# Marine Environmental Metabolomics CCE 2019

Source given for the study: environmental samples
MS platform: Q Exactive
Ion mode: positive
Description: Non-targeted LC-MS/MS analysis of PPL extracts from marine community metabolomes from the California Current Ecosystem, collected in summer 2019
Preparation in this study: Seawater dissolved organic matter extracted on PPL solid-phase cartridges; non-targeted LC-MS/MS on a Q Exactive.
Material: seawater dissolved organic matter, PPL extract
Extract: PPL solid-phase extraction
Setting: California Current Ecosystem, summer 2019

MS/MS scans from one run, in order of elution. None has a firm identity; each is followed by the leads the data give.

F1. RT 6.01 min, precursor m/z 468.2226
over 10%: 281.154 309.149 [C20H21O3+ loss of C3H13NO6] 323.165 [C21H23O3+ loss of C2H11NO6] 341.175 [C21H25O4+ loss of C2H9NO5] 351.160 [C22H23O4+ loss of CH11NO5] 355.155 [C21H23O5+ loss of C2H11NO4] 369.171 [C22H25O5+ loss of CH9NO4] 373.166 [C21H25O6+ loss of C2H9NO3] 387.142 387.182 [C22H27O6+ loss of CH7NO3] 397.163 405.145 405.200 [C18H31NO9+•] 415.176 [C23H27O7+ loss of 2 H2O + NH3] 433.143 433.191 451.155 451.209
Assignment: Composition C23H34NO9+; not identified further. (p = 0.99)

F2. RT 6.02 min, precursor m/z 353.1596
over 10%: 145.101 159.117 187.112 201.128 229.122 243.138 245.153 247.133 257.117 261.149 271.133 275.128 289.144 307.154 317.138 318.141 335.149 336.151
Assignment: Losses from the precursor: CH2O2 + H2O to 289.144. Formula: undetermined. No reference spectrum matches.

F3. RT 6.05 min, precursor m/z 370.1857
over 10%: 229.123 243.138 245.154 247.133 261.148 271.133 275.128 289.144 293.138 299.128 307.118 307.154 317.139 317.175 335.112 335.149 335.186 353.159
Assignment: Likely formula C18H24O7 ([M+NH4]+, ion C18H28NO7+).

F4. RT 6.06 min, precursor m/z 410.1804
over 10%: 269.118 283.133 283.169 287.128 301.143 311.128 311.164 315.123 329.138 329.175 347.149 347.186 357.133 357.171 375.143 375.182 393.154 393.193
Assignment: Likely formula C20H24O8 ([M+NH4]+, ion C20H28NO8+).

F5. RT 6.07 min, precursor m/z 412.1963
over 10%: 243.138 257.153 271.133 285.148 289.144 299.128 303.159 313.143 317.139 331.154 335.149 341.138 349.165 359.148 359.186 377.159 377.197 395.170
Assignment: Likely formula C20H26O8 ([M+NH4]+, ion C20H30NO8+).

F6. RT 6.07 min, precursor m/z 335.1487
over 10%: 157.101 159.117 [C12H15+ loss of C6H8O6] 171.117 [C13H15+ loss of C5H8O6] 173.096 187.112 [C13H15O+ loss of C5H8O5] 201.128 [C14H17O+ loss of C4H6O5] 215.107 [C14H15O2+ loss of C4H8O4] 229.122 [C15H17O2+ loss of C3H6O4] 243.138 [C16H19O2+ loss of C2H4O4] 257.117 [C16H17O3+ loss of C2H6O3] 271.133 [C17H19O3+ loss of CH2O2 + H2O] 271.169 289.144 [C17H21O4+ loss of CH2O2] 299.128 [C18H19O4+ loss of 2 H2O] 299.164 317.139 [C18H21O5+ loss of H2O] 317.175 335.149 [C18H23O6+ (precursor)]
Assignment: Likely formula C18H22O6 ([M+H]+, ion C18H23O6+). (p = 0.76)

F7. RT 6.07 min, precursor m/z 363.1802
over 10%: 157.101 171.117 [C13H15+ loss of C7H12O6] 211.148 [C16H19+ loss of C4H8O6] 243.138 [C16H19O2+ loss of C4H8O4] 257.153 271.133 [C17H19O3+ loss of C3H8O3] 271.169 281.154 [C19H21O2+ loss of CH6O4] 285.148 299.128 [C18H19O4+ loss of C2H8O2] 299.164 [C19H23O3+ loss of CH2O2 + H2O] 303.160 [C18H23O4+ loss of C2H4O2] 317.139 317.175 [C19H25O4+ loss of CH2O2] 327.160 [C20H23O4+ loss of 2 H2O] 345.133 345.171 [C20H25O5+ loss of H2O] 363.182 [C20H27O6+ (precursor)]
Assignment: Likely formula C20H26O6 ([M+H]+, ion C20H27O6+). (p = 0.90)

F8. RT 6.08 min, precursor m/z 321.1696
over 10%: 145.101 157.101 159.117 [C12H15+ loss of C6H10O5] 171.117 [C13H15+ loss of C5H10O5] 187.112 [C13H15O+ loss of C5H10O4] 215.107 [C14H15O2+ loss of C4H10O3] 215.143 [C15H19O+ loss of C3H6O4] 229.122 [C15H17O2+ loss of C3H8O3] 243.138 [C16H19O2+ loss of C2H6O3] 257.118 [C16H17O3+ loss of C2H8O2] 257.154 [C17H21O2+ loss of CH2O2 + H2O] 261.149 [C16H21O3+ loss of C2H4O2] 275.129 [C16H19O4+ loss of C2H6O] 275.165 [C17H23O3+ loss of CH2O2] 285.149 [C18H21O3+ loss of 2 H2O] 303.123 303.160 [C18H23O4+ loss of H2O] 321.171 [C18H25O5+ (precursor)]
Assignment: Likely formula C18H24O5 ([M+H]+, ion C18H25O5+). (p = 0.88)

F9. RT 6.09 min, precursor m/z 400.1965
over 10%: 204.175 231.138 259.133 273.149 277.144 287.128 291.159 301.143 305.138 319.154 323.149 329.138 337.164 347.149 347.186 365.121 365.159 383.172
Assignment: Composition C19H30NO8+; not identified further.

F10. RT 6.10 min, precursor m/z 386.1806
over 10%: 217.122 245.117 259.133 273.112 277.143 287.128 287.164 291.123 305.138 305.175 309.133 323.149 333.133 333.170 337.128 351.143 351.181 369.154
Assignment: Likely formula C18H24O8 ([M+NH4]+, ion C18H28NO8+).

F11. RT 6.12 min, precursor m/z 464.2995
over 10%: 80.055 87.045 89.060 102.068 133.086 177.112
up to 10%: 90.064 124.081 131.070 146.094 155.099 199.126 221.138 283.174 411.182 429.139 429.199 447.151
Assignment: Low-mass fragments fit 89.060 C4H9O2+, 87.045 C4H7O2+. Often a marker: 89.060 (polyethylene glycol unit); isomers are possible. Ranked ion formulas (unconfirmed): C26H42NO6+ 0.15. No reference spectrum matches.

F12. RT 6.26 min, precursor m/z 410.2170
over 10%: 241.122 269.118 283.133 [C18H19O3+ loss of C3H13NO4] 301.144 [C18H21O4+ loss of C3H11NO3] 311.128 [C19H19O4+ loss of C2H13NO3] 311.165 [C20H23O3+ loss of CH9NO4] 315.123 329.139 [C19H21O5+ loss of C2H11NO2] 329.176 [C20H25O4+ loss of CH7NO3] 339.160 [C21H23O4+ loss of H9NO3] 347.149 [C19H23O6+ loss of C2H9NO] 347.186 [C20H27O5+ loss of CH5NO2] 357.133 357.171 [C21H25O5+ loss of 2 H2O + NH3] 375.143 375.182 [C21H27O6+ loss of H2O + NH3] 393.154 393.193 [C21H29O7+ loss of NH3]
Assignment: Likely formula C21H28O7 ([M+NH4]+, ion C21H32NO7+). (p = 0.97)

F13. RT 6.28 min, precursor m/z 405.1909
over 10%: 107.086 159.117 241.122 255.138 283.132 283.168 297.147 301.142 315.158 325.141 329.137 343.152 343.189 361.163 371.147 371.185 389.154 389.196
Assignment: Composition C22H29O7+; not identified further. This scan alone may not settle the call.

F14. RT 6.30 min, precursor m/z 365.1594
over 10%: 157.101 159.117 [C12H15+] 171.117 [C13H15+ loss of C6H10O7] 213.128 [C15H17O+ loss of C4H8O6] 241.122 [C16H17O2+ loss of C3H8O5] 255.138 [C17H19O2+ loss of C2H6O5] 259.134 [C16H19O3+ loss of C3H6O4] 273.149 [C17H21O3+ loss of C2H4O4] 283.169 287.128 [C17H19O4+ loss of C2H6O3] 301.144 [C18H21O4+ loss of CH2O2 + H2O] 301.180 319.155 [C18H23O5+ loss of CH2O2] 329.139 [C19H21O5+ loss of 2 H2O] 329.175 347.149 347.186 365.159 [C19H25O7+ (precursor)]
Assignment: Likely formula C19H24O7 ([M+H]+, ion C19H25O7+). (p = 0.88)

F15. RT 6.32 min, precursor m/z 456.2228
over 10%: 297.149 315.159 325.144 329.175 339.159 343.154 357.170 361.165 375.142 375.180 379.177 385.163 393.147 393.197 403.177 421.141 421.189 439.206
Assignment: Likely formula C22H30O9 ([M+NH4]+, ion C22H34NO9+).

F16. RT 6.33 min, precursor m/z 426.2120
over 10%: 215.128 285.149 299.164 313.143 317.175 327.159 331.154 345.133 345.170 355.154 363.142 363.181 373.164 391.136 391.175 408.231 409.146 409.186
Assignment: Likely formula C21H28O8 ([M+NH4]+, ion C21H32NO8+).

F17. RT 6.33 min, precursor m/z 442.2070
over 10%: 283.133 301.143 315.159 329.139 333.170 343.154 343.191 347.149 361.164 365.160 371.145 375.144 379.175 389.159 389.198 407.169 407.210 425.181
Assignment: Likely formula C21H28O9 ([M+NH4]+, ion C21H32NO9+).

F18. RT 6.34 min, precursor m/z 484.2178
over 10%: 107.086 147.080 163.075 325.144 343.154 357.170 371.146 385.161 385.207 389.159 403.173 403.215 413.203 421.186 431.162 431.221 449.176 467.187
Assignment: Composition C23H34NO10+; not identified further. This scan alone may not settle the call.

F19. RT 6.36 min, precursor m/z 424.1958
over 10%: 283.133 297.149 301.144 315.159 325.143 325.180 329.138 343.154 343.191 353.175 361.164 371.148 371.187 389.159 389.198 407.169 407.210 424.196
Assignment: Likely formula C21H26O8 ([M+NH4]+, ion C21H30NO8+).

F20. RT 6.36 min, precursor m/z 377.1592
over 10%: 157.101 171.117 [C13H15+] 253.122 267.138 [C18H19O2+ loss of C2H6O5] 271.134 [C17H19O3+ loss of C3H6O4] 285.149 [C18H21O3+ loss of C2H4O4] 295.133 [C19H19O3+ loss of CH6O4] 299.129 [C18H19O4+ loss of C2H6O3] 313.144 [C19H21O4+ loss of CH2O2 + H2O] 313.180 327.207 331.154 [C19H23O5+ loss of CH2O2] 341.138 341.176 359.149 359.187 359.234 377.159 [C20H25O7+ (precursor)]
Assignment: Composition C20H25O7+; not identified further. (p = 1.00)

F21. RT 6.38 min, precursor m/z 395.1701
over 10%: 171.117 [C13H15+] 215.107 [C14H15O2+ loss of C6H12O6] 229.123 [C15H17O2+ loss of C5H10O6] 243.138 [C16H19O2+ loss of C4H8O6] 257.117 271.133 [C17H19O3+ loss of C3H8O5] 285.149 299.128 [C18H19O4+ loss of C2H8O4] 313.143 317.139 331.154 332.156 349.165 [C19H25O6+ loss of CH2O2] 359.148 360.151 377.157 378.159 395.170 [C20H27O8+ (precursor)]
Assignment: Likely formula C20H26O8 ([M+H]+, ion C20H27O8+). (p = 0.94)

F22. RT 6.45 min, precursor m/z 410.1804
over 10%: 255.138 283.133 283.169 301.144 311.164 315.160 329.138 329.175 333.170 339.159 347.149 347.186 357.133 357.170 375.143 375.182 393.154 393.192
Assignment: Composition C20H28NO8+; not identified further. This scan alone may not settle the call.

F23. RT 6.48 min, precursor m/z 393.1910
over 10%: 107.086 [C8H11+] 119.086 [C9H11+] 135.081 [C9H11O+] 145.101 171.117 [C13H15+] 255.139 [C17H19O2+ loss of C4H10O5] 269.154 [C18H21O2+ loss of C3H8O5] 283.169 311.165 [C20H23O3+ loss of CH6O4] 315.159 329.138 329.175 [C20H25O4+ loss of CH2O2 + H2O] 347.186 [C20H27O5+ loss of CH2O2] 357.171 [C21H25O5+ loss of 2 H2O] 358.172 375.142 375.182 [C21H27O6+ loss of H2O] 393.192 [C21H29O7+ (precursor)]
Assignment: Likely formula C21H28O7 ([M+H]+, ion C21H29O7+). (p = 0.86)

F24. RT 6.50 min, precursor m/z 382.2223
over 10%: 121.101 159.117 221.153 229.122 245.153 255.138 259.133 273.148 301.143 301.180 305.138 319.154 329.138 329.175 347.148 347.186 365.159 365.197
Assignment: Likely formula C20H28O6 ([M+NH4]+, ion C20H32NO6+).

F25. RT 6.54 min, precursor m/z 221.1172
over 10%: 83.050 [C5H7O+ loss of C8H10O2] 85.029 [C4H5O2+ loss of C9H12O] 137.096 [C9H13O+ loss of C4H4O2] 161.096 [C11H13O+ loss of C2H4O2] 163.075 [C10H11O2+ loss of C3H6O] 165.055 [C9H9O3+ loss of C4H8] 203.107 [C13H15O2+ loss of H2O] 221.116 [C13H17O3+ (precursor)]
up to 10%: 97.065 105.070 119.086 [C9H11+ loss of C4H6O3] 121.029 [C7H5O2+ loss of C6H12O] 133.101 137.060 [C8H9O2+ loss of C5H8O] 175.112 [C12H15O+ loss of CH2O2] 178.123 179.106 [C11H15O2+ loss of C2H2O] 189.055
Assignment: Likely formula C13H16O3 ([M+H]+, ion C13H17O3+). (p = 0.86)
